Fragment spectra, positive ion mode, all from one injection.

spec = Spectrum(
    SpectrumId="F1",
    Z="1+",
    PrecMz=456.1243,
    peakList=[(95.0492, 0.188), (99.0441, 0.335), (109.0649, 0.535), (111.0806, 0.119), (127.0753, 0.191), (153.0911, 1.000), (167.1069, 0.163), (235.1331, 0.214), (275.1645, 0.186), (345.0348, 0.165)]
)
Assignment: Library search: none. Tentative formulas, best first: C27H19FNO5+ 0.15; C18H22N3O11+ 0.10. By mass alone: 167.1069 C10H15O2+, 153.0911 C9H13O2+, 127.0753 C7H11O2+, 111.0806 C7H11O+, 109.0649 C7H9O+, 99.0441 C5H7O2+, 95.0492 C6H7O+. Retention 7.8 min.

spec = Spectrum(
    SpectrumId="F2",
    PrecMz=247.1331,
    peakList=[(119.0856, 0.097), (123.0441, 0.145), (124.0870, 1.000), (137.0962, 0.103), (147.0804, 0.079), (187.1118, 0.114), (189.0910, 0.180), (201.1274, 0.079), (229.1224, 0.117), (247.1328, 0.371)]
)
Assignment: Composition C15H19O3+; not identified further. Retention 7.8 min.

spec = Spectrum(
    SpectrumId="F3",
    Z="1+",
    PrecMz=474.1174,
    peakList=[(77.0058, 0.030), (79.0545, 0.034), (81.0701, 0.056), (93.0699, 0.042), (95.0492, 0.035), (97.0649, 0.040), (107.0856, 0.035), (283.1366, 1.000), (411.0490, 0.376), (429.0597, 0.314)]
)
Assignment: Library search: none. Tentative formulas, best first: C18H24N3O10S+ 0.45; C26H20NO8+ 0.09. Neutral losses: C2H7N to 429.0597. By mass alone: 81.0701 C6H9+. Retention 7.9 min.

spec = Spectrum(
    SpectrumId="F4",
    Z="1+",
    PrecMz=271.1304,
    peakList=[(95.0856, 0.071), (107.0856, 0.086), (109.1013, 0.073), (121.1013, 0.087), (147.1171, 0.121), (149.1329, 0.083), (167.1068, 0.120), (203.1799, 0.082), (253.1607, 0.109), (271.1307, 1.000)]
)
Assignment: Best ion formula, uncertain: C15H20NaO3+. This ion alone may not settle the call. Confidence 0.85. Retention 8.0 min.
Peak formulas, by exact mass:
m/z 271.1307 precursor
m/z 167.1068 C10H15O2+
m/z 149.1329 C11H17+
m/z 147.1171 C11H15+
m/z 109.1013 C8H13+
m/z 107.0856 C8H11+
m/z 95.0856 C7H11+

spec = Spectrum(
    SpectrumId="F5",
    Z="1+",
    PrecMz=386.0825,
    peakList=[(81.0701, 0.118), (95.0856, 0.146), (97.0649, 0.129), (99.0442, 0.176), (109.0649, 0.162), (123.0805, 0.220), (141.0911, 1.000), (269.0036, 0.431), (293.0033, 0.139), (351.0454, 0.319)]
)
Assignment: Best ion formula, uncertain: C17H21ClNO5S+. Confidence 0.52. Retention 8.1 min.
Peak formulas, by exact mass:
m/z 351.0454 C17H16ClO4S+
m/z 293.0033 C14H10ClO3S+
m/z 269.0036 C12H10ClO3S+
m/z 141.0911 C8H13O2+
m/z 109.0649 C7H9O+
m/z 99.0442 C5H7O2+
m/z 97.0649 C6H9O+
m/z 95.0856 C7H11+
m/z 81.0701 C6H9+

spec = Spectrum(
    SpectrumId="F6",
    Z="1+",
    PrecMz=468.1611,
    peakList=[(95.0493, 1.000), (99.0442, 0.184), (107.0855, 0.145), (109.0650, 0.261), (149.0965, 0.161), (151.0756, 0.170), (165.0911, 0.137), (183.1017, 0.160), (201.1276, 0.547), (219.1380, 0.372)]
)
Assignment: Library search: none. No formula scored well. By mass alone: 165.0911 C10H13O2+, 151.0756 C9H11O2+, 109.0650 C7H9O+, 107.0855 C8H11+, 99.0442 C5H7O2+, 95.0493 C6H7O+. Retention 8.2 min.

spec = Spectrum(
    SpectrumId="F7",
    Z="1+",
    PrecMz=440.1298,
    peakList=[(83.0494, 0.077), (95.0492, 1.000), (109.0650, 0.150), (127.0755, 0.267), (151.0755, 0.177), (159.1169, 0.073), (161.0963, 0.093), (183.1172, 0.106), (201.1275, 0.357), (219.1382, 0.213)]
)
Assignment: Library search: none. Tentative formulas, best first: C18H22N3O10+ 0.75; C14H28NNaO11P+ 0.13. The first would be C18H21N3O10 as [M+H]+. If C18H22N3O10+: peaks explained: 219.1382 C14H19O2+, 201.1275 C14H17O+, 183.1172 C14H15+, 161.0963 C11H13O+, 159.1169 C12H15+, 151.0755 C9H11O2+, 127.0755 C7H11O2+, 109.0650 C7H9O+, 95.0492 C6H7O+, 83.0494 C5H7O+. Retention 8.2 min.

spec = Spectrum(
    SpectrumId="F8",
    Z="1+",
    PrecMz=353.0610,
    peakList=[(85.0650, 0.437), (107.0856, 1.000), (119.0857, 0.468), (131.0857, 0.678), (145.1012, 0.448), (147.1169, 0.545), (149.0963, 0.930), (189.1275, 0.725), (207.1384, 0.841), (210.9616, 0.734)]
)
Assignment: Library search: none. No formula scored well. By mass alone: 147.1169 C11H15+, 145.1012 C11H13+, 131.0857 C10H11+, 119.0857 C9H11+, 107.0856 C8H11+, 85.0650 C5H9O+. Retention 8.3 min.

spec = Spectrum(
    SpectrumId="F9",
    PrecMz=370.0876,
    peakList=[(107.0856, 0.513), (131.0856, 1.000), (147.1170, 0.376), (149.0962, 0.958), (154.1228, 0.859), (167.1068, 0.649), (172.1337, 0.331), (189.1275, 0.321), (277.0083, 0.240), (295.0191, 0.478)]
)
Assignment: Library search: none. Tentative formulas, best first: C17H21ClNO4S+ 0.15. By mass alone: 167.1068 C10H15O2+, 154.1228 C9H16NO+, 147.1170 C11H15+, 131.0856 C10H11+, 107.0856 C8H11+. Retention 8.4 min.

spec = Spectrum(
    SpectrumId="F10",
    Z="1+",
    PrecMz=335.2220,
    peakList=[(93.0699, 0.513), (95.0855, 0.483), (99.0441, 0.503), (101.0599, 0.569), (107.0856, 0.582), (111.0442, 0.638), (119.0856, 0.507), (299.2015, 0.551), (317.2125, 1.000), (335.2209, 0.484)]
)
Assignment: C20H31O4+; most likely C20H30O4 as [M+H]+. No structure assigned. Confidence 0.71. Retention 8.6 min.
Peak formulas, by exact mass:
m/z 335.2209 precursor
m/z 299.2015 C20H27O2+
m/z 119.0856 C9H11+
m/z 111.0442 C6H7O2+
m/z 107.0856 C8H11+
m/z 101.0599 C5H9O2+
m/z 99.0441 C5H7O2+
m/z 95.0855 C7H11+
m/z 93.0699 C7H9+

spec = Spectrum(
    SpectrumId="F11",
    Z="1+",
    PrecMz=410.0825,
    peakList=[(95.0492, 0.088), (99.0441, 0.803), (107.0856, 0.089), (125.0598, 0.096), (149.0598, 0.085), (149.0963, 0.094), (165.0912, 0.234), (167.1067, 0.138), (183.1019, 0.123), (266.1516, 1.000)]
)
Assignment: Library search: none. No formula scored well. By mass alone: 165.0912 C10H13O2+, 125.0598 C7H9O2+, 107.0856 C8H11+, 99.0441 C5H7O2+, 95.0492 C6H7O+. Retention 8.8 min.

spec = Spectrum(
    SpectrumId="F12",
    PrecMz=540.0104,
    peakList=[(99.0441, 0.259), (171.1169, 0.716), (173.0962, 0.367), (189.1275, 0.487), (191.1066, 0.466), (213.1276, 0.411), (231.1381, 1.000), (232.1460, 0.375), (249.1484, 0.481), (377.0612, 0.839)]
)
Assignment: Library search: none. No formula scored well. By mass alone: 171.1169 C13H15+, 99.0441 C5H7O2+. Retention 8.8 min.

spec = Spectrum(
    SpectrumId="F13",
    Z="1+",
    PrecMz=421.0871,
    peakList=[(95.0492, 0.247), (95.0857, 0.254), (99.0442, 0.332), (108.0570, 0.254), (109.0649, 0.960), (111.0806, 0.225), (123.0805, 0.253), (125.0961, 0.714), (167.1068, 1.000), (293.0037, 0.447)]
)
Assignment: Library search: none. Tentative formulas, best first: C18H17N2O10+ 0.15; C21H22ClO5S+ 0.09. By mass alone: 125.0961 C8H13O+, 111.0806 C7H11O+, 109.0649 C7H9O+, 99.0442 C5H7O2+, 95.0857 C7H11+, 95.0492 C6H7O+. Retention 8.8 min.

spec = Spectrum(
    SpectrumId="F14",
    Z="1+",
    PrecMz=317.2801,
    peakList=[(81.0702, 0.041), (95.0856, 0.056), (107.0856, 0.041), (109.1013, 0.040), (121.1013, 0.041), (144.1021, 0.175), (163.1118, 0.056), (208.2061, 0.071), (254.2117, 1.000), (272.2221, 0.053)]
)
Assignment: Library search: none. Tentative formulas, best first: C17H37N2O3+ 0.62. The first would be C17H36N2O3 as [M+H]+. If C17H37N2O3+: assigned ions: 272.2221 C15H30NO3+, 254.2117 C15H28NO2+, 208.2061 C14H26N+, 163.1118 C11H15O+, 144.1021 C7H14NO2+, 107.0856 C8H11+, 95.0856 C7H11+, 81.0702 C6H9+. Retention 8.9 min.

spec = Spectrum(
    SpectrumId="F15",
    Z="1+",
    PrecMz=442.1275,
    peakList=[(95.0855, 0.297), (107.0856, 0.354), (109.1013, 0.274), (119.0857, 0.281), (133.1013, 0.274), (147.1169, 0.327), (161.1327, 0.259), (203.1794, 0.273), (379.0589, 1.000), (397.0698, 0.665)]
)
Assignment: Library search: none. Tentative formulas, best first: C18H24N3O8S+ 0.27. Neutral losses: C2H7N to 397.0698. By mass alone: 161.1327 C12H17+, 147.1169 C11H15+, 119.0857 C9H11+, 109.1013 C8H13+, 107.0856 C8H11+, 95.0855 C7H11+. Retention 9.2 min.

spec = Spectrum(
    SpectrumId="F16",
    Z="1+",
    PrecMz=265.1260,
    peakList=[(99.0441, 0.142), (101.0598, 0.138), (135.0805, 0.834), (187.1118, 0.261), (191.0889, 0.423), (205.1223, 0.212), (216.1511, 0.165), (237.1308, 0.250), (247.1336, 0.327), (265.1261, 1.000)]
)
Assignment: Best ion formula, uncertain: C15H21O2S+. Confidence 0.73. Retention 9.3 min.
Peak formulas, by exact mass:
m/z 265.1261 precursor
m/z 237.1308 C14H21OS+
m/z 216.1511 C15H20O+•
m/z 205.1223 C13H17O2+
m/z 191.0889 C12H15S+
m/z 187.1118 C13H15O+
m/z 135.0805 C9H11O+
m/z 101.0598 C5H9O2+
m/z 99.0441 C5H7O2+

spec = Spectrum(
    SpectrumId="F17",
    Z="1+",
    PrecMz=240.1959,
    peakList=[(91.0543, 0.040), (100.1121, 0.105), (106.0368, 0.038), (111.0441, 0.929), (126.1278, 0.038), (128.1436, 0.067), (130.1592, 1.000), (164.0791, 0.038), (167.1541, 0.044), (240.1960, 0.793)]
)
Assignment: C14H26NO2+; most likely C14H25NO2 as [M+H]+. No structure assigned. Confidence 0.90. Retention 9.3 min.
Peak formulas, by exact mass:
m/z 240.1960 precursor
m/z 130.1592 C8H20N+
m/z 128.1436 C8H18N+
m/z 111.0441 C6H7O2+
m/z 100.1121 C6H14N+
Candidates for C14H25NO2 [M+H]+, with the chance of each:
[5-[(octylamino)methyl]furan-2-yl]methanol, CCCCCCCCNCc1ccc(CO)o1 (0.45)
[5-[(dibutylamino)methyl]furan-2-yl]methanol, CCCCN(CCCC)Cc1ccc(CO)o1 (0.24)
[5-[[bis(2-methylpropyl)amino]methyl]furan-2-yl]methanol, CC(C)CN(Cc1ccc(CO)o1)CC(C)C (0.04)
none of these (0.27)

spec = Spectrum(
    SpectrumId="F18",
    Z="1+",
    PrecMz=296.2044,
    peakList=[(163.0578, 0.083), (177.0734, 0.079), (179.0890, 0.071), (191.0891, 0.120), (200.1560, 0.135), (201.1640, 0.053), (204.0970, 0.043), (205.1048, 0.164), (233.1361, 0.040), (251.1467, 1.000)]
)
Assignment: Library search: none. Tentative formulas, best first: C17H30NOS+ 0.20. Neutral losses: C2H7N to 251.1467. Retention 9.4 min.

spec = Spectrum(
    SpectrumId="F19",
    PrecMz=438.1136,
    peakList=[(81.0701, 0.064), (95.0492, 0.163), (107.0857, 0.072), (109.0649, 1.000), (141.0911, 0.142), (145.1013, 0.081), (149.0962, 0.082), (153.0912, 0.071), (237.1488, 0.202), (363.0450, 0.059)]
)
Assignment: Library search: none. Tentative formulas, best first: C14H26NNaO11P+ 0.19. By mass alone: 153.0912 C9H13O2+, 145.1013 C11H13+, 141.0911 C8H13O2+, 109.0649 C7H9O+, 107.0857 C8H11+, 95.0492 C6H7O+, 81.0701 C6H9+. Retention 9.5 min.

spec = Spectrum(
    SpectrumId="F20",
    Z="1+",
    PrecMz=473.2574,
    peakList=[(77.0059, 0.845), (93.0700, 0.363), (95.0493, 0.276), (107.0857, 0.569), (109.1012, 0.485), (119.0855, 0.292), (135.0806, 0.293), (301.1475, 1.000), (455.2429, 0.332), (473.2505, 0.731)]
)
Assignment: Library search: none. Tentative formulas, best first: C24H41O7S+ 0.76. If C24H41O7S+: assigned ions: 301.1475 C15H25O4S+, 135.0806 C9H11O+, 119.0855 C9H11+, 109.1012 C8H13+, 107.0857 C8H11+, 95.0493 C6H7O+, 93.0700 C7H9+, 77.0059 C2H5OS+. Retention 9.5 min.

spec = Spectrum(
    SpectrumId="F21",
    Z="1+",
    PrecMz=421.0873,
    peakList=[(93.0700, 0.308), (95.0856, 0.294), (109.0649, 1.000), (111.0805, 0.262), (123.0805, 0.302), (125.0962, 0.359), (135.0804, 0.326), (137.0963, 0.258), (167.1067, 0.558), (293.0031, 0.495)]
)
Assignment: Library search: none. Tentative formulas, best first: C14H23NaO11P+ 0.37. By mass alone: 137.0963 C9H13O+, 135.0804 C9H11O+, 125.0962 C8H13O+, 111.0805 C7H11O+, 109.0649 C7H9O+, 95.0856 C7H11+, 93.0700 C7H9+. Retention 9.6 min.

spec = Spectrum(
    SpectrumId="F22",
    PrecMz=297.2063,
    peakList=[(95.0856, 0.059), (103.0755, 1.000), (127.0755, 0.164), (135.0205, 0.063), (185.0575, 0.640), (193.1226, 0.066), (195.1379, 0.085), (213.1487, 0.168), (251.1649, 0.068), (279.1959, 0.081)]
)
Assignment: Best ion formula, uncertain: C17H29O4+. Confidence 0.82. Retention 9.6 min.
Peak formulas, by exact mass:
m/z 279.1959 C17H27O3+
m/z 251.1649 C15H23O3+
m/z 213.1487 C12H21O3+
m/z 195.1379 C12H19O2+
m/z 193.1226 C12H17O2+
m/z 127.0755 C7H11O2+
m/z 103.0755 C5H11O2+
m/z 95.0856 C7H11+

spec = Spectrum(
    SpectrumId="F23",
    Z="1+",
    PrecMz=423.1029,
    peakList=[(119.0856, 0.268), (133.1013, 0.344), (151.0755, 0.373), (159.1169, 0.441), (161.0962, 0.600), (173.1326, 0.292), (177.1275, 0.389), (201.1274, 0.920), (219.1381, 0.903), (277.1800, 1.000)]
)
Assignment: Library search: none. No formula scored well. By mass alone: 173.1326 C13H17+, 159.1169 C12H15+, 151.0755 C9H11O2+, 119.0856 C9H11+. Retention 9.7 min.

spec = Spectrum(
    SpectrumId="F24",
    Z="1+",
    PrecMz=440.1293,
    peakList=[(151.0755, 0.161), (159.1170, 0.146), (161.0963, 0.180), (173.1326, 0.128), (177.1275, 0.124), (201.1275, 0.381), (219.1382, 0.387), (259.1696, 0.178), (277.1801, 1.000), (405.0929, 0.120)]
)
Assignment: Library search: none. Tentative formulas, best first: C14H28NNaO11P+ 0.17. Neutral losses: H2O + NH3 to 405.0929. By mass alone: 173.1326 C13H17+, 159.1170 C12H15+, 151.0755 C9H11O2+. Retention 9.7 min.

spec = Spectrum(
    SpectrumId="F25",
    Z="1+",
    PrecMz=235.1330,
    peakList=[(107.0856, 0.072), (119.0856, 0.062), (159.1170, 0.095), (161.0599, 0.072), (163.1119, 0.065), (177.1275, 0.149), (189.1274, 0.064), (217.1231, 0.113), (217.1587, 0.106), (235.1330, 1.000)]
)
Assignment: C14H19O3+; most likely C14H18O3 as [M+H]+. No structure assigned. Confidence 0.83. Retention 9.7 min.
Peak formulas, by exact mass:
m/z 235.1330 precursor
m/z 217.1231 C14H17O2+
m/z 189.1274 C13H17O+
m/z 177.1275 C12H17O+
m/z 163.1119 C11H15O+
m/z 161.0599 C10H9O2+
m/z 159.1170 C12H15+
m/z 119.0856 C9H11+
m/z 107.0856 C8H11+

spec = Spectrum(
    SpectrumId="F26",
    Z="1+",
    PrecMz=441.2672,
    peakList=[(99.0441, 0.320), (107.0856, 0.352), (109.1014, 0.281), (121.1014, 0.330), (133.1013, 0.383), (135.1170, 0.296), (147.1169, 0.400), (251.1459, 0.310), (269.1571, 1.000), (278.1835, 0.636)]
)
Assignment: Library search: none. No formula scored well. By mass alone: 147.1169 C11H15+, 135.1170 C10H15+, 109.1014 C8H13+, 107.0856 C8H11+, 99.0441 C5H7O2+. Retention 9.7 min.

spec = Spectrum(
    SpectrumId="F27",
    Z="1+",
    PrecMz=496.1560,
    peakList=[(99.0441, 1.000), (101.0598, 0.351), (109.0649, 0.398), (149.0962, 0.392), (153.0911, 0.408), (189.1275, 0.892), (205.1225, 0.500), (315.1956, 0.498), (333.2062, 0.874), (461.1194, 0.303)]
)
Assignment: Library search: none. No formula scored well. Neutral losses: H2O + NH3 to 461.1194. By mass alone: 153.0911 C9H13O2+, 109.0649 C7H9O+, 101.0598 C5H9O2+, 99.0441 C5H7O2+. Retention 9.7 min.

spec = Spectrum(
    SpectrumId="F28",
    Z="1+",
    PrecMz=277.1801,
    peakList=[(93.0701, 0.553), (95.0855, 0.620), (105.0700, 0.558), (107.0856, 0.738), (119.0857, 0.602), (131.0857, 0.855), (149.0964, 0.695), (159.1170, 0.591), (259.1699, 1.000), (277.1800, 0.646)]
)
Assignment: Composition C17H25O3+; not identified further. This scan alone may not settle the call. Confidence 0.97. Retention 9.7 min.
Peak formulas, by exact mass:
m/z 277.1800 precursor
m/z 259.1699 C17H23O2+
m/z 159.1170 C12H15+
m/z 131.0857 C10H11+
m/z 119.0857 C9H11+
m/z 107.0856 C8H11+
m/z 105.0700 C8H9+
m/z 95.0855 C7H11+
m/z 93.0701 C7H9+

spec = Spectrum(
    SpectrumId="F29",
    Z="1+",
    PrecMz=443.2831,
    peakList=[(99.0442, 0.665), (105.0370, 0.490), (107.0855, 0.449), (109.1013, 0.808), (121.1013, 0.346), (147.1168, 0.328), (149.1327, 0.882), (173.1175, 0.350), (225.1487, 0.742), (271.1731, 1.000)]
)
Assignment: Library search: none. Tentative formulas, best first: C24H43O5S+ 0.47. By mass alone: 173.1175 C9H17O3+, 149.1327 C11H17+, 147.1168 C11H15+, 109.1013 C8H13+, 107.0855 C8H11+, 99.0442 C5H7O2+. Retention 9.9 min.

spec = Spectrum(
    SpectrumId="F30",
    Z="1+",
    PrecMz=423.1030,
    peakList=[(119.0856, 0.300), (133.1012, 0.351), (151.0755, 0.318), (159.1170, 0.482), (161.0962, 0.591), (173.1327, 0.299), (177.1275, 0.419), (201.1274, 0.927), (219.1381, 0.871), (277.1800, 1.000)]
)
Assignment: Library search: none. No formula scored well. By mass alone: 173.1327 C13H17+, 159.1170 C12H15+, 151.0755 C9H11O2+, 119.0856 C9H11+. Retention 10.0 min.

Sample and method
Source given for the study: environmental samples
MS platform: Q Exactive
Study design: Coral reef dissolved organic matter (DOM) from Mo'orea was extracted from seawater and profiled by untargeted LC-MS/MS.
Method: Q Exactive LC-MS/MS, PPL extract
Material: seawater DOM (PPL extract)
Setting: coral reef, Mo'orea
Data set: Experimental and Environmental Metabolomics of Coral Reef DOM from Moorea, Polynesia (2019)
